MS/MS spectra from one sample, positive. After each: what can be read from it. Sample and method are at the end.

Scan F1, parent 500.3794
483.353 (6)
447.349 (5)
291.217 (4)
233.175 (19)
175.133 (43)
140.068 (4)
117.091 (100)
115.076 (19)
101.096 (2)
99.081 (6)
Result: [M+NH4]+ of C24H50O9, probably PPG (8), CC(O)COC(C)COC(C)COC(C)COC(C)COC(C)COC(C)COC(C)CO. Class: Organooxygen compounds. Eluted at 224 s.
Ranked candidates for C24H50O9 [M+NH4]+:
PPG (8), CC(O)COC(C)COC(C)COC(C)COC(C)COC(C)COC(C)COC(C)CO, p=77%
OCCCOCCCOCCCOCCCOCCCOCCCOCCCOCCCO, p=5%
CC(O)COC(C)COC(C)COC(C)COCC(C)OCC(C)OCC(C)OCC(C)O, p=4%
something else, p=14%
Fragment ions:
99.081 C6H11O+
115.076 C6H11O2+
117.091 C6H13O2+
175.133 C9H19O3+
233.175 C12H25O4+
483.353 C24H51O9+

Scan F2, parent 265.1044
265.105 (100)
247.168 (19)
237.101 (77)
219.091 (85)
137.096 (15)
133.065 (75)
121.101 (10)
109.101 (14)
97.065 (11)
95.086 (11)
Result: Tentative composition C12H18NaO5+. This ion alone may not settle the call. Eluted at 235 s.

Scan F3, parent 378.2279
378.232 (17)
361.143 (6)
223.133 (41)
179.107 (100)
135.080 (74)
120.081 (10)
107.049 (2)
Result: [M+NH4]+ of C21H28O5, probably CC(C)(c1ccc(OCCO)cc1)c1ccc(OCCOCCO)cc1. Class: Benzene and substituted derivatives. Eluted at 226 s.
Ranked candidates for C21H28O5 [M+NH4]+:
CC(C)(c1ccc(OCCO)cc1)c1ccc(OCCOCCO)cc1, p=81%
something else, p=19%
Fragment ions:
135.080 C9H11O+
179.107 C11H15O2+
223.133 C13H19O3+
378.232 C21H32NO5+ (precursor)

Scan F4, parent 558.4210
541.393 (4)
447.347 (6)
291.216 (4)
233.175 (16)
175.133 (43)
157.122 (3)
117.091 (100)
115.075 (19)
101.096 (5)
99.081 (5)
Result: [M+NH4]+ of C27H56O10; best candidate, uncertain: PPG (9), CC(O)COC(C)COC(C)COC(C)COC(C)COC(C)COC(C)COC(C)COC(C)CO. Eluted at 240 s.
Ranked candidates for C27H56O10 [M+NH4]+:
PPG (9), CC(O)COC(C)COC(C)COC(C)COC(C)COC(C)COC(C)COC(C)COC(C)CO, p=67%
something else, p=33%
Fragment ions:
99.081 C6H11O+
101.096 C6H13O+
115.075 C6H11O2+
117.091 C6H13O2+
175.133 C9H19O3+
233.175 C12H25O4+
291.216 C15H31O5+

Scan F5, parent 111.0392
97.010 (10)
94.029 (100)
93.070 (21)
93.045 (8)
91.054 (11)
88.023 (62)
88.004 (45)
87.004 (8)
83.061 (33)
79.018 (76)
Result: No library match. No formula scored well. Eluted at 185 s.

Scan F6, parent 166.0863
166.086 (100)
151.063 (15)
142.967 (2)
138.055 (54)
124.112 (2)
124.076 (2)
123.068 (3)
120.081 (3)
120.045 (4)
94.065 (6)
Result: [M+H]+ of C9H11NO2; best candidate, uncertain: benzocaine, CCOC(=O)c1ccc(N)cc1. Eluted at 188 s.
Ranked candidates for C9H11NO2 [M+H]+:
benzocaine, CCOC(=O)c1ccc(N)cc1, p=65%
Ethyl 3-aminobenzoate, CCOC(=O)c1cccc(N)c1, p=10%
something else, p=25%
Fragment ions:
94.065 C6H8N+
120.045 C7H6NO+
120.081 C8H10N+
138.055 C7H8NO2+
151.063 C8H9NO2+•
166.086 C9H12NO2+ (precursor)

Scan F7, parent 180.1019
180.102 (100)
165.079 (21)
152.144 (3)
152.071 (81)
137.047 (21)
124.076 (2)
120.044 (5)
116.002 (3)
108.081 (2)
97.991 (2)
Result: [M+H]+ of C10H13NO2; best candidate, uncertain: ethyl 4-(methylamino)benzoate, CCOC(=O)c1ccc(NC)cc1. Eluted at 223 s.
Ranked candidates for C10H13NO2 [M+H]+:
ethyl 4-(methylamino)benzoate, CCOC(=O)c1ccc(NC)cc1, p=54%
something else, p=46%
Fragment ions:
120.044 C7H6NO+
137.047 C7H7NO2+•
152.071 C8H10NO2+
165.079 C9H11NO2+•
180.102 C10H14NO2+ (precursor)

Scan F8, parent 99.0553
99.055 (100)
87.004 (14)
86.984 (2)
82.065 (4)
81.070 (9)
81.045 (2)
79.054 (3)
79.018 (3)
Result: Ion C4H7N2O+, likely [M+H]+ of C4H6N2O; structure open. Eluted at 185 s.

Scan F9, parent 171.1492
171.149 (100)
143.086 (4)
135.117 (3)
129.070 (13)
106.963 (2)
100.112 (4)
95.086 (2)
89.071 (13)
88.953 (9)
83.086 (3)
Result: Tentative composition C9H19N2O+. Eluted at 192 s.

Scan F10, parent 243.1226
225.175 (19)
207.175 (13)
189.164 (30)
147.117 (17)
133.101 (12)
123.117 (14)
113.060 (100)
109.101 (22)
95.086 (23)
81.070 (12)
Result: Tentative composition C12H19O5+. Eluted at 236 s.
Fragment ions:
81.070 C6H9+
95.086 C7H11+
109.101 C8H13+
113.060 C6H9O2+
123.117 C9H15+
133.101 C10H13+
147.117 C11H15+

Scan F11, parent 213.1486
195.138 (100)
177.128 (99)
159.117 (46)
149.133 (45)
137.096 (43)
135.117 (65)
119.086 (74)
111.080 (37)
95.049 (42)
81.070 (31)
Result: Ion C12H21O3+, likely [M+H]+ of C12H20O3; structure open. Eluted at 197 s.
Fragment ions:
81.070 C6H9+
95.049 C6H7O+
111.080 C7H11O+
119.086 C9H11+
135.117 C10H15+
137.096 C9H13O+
149.133 C11H17+
159.117 C12H15+
177.128 C12H17O+
195.138 C12H19O2+

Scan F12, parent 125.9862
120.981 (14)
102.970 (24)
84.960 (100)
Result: Likely calcium adduct ion: CaC3H4NO2+. Eluted at 232 s.

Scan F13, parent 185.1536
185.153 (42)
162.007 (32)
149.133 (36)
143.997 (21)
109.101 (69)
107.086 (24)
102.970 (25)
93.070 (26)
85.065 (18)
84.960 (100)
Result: Ion C11H21O2+, likely [M+H]+ of C11H20O2; structure open. Eluted at 210 s.
Fragment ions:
85.065 C5H9O+
93.070 C7H9+
107.086 C8H11+
109.101 C8H13+
149.133 C11H17+
185.153 C11H21O2+ (precursor)

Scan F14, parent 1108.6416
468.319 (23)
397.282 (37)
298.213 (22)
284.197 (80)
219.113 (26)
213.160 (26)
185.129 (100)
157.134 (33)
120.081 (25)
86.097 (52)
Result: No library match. No formula scored well. Fragments with one fitting formula: 157.134 C8H17N2O+, 120.081 C8H10N+, 86.097 C5H12N+. Eluted at 194 s.

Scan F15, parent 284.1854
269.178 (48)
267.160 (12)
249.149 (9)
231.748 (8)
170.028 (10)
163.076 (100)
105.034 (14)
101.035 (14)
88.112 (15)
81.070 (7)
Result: Tentative composition C15H26NO4+. A better scan would help confirm this. Eluted at 204 s.

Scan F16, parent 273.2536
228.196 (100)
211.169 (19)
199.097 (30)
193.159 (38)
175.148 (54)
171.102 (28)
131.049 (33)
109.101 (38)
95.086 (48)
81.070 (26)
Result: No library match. No formula scored well. Neutral losses: C2H7N to 228.196. Fragments with one fitting formula: 109.101 C8H13+, 95.086 C7H11+, 81.070 C6H9+. Eluted at 227 s.

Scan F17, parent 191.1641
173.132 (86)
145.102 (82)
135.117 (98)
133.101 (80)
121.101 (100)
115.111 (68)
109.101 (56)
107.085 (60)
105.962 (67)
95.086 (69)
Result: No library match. No formula scored well. Eluted at 195 s.

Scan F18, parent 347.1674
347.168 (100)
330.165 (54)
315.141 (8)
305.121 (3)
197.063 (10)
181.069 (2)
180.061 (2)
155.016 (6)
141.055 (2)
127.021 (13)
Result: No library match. Formula candidates: C20H27O3S+, score 0.43. Neutral losses: CH4O to 315.141. Eluted at 238 s.

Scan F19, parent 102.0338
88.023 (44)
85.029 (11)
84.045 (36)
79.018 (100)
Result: Tentative composition C7H4N+. This ion alone may not settle the call. Some main peaks are unassigned, so the spectrum may be mixed. Eluted at 223 s.

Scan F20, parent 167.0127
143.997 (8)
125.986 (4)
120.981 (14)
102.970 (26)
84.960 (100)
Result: Likely inorganic or metal-containing ion. Eluted at 208 s.

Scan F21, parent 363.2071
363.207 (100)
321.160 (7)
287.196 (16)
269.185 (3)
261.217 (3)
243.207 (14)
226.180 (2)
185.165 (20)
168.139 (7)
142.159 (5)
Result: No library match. No formula scored well. Neutral losses: C3H6 to 321.160. Fragments with one fitting formula: 168.139 C10H18NO+, 142.159 C9H20N+. Eluted at 183 s.

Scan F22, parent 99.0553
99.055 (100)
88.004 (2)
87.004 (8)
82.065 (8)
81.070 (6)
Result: Ion formula C4H7N2O+; adduct and structure open. A better scan would help confirm this. Eluted at 229 s.

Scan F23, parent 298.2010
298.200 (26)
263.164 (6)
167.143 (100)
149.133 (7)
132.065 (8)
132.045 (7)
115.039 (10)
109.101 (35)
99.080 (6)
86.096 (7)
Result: Tentative composition C16H28NO4+. Eluted at 190 s.
Fragment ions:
86.096 C5H12N+
99.080 C6H11O+
109.101 C8H13+
115.039 C5H7O3+
132.045 C8H6NO+
132.065 C5H10NO3+
149.133 C11H17+
167.143 C11H19O+
263.164 C16H23O3+
298.200 C16H28NO4+ (precursor)

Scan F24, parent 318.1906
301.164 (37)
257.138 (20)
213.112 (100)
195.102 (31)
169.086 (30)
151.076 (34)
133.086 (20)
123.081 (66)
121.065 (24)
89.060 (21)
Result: Ion C15H28NO6+, likely [M+NH4]+ of C15H24O6; structure open. Eluted at 217 s.
Fragment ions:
89.060 C4H9O2+
121.065 C8H9O+
123.081 C8H11O+
133.086 C6H13O3+
151.076 C9H11O2+
169.086 C9H13O3+
213.112 C11H17O4+
257.138 C13H21O5+
301.164 C15H25O6+

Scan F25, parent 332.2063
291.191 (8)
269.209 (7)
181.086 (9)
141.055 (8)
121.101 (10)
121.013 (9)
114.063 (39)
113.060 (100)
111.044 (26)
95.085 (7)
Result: Tentative composition C16H30NO6+. A better scan would help confirm this. Eluted at 238 s.
Fragment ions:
95.085 C7H11+
111.044 C6H7O2+
113.060 C6H9O2+
121.013 C3H5O5+
121.101 C9H13+
141.055 C7H9O3+
181.086 C10H13O3+

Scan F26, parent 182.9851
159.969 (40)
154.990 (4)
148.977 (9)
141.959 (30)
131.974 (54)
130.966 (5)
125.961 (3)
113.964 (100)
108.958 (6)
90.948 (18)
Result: Likely inorganic or metal-containing ion. Eluted at 241 s.

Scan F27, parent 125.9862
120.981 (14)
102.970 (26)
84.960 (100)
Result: Likely calcium adduct ion: CaC3H4NO2+. Eluted at 209 s.

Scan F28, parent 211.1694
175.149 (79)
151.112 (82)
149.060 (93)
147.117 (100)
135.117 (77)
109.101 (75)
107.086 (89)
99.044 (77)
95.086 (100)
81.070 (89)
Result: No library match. No formula scored well. Neutral losses: 2 H2O to 175.149. Fragments with one fitting formula: 151.112 C10H15O+, 135.117 C10H15+, 109.101 C8H13+, 107.086 C8H11+, 99.044 C5H7O2+, 95.086 C7H11+, 81.070 C6H9+. Eluted at 186 s.

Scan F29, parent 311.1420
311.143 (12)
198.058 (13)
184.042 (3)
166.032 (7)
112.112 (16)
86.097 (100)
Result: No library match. Formula candidates: C15H23N2O3S+, score 0.88. If right, neutral C15H22N2O3S, [M+H]+. Assuming C15H23N2O3S+: peaks explained: 198.058 C9H12NO2S+, 166.032 C8H8NOS+, 112.112 C7H14N+, 86.097 C5H12N+. Eluted at 193 s.

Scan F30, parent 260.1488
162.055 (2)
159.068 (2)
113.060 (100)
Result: Tentative composition C12H22NO5+. Eluted at 235 s.
Fragment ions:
113.060 C6H9O2+

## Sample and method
Species: Homo sapiens
Acquired on: Q Exactive
Preparation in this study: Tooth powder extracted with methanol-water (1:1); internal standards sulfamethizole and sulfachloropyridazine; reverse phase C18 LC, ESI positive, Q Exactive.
Run details: extract: methanol-water (1:1); material: tooth powder; clinical group: no disease reported; method: C18 reverse phase, ESI positive, Q Exactive
Dataset: phase2 1000 teeth
Keywords: Teeth, Stains
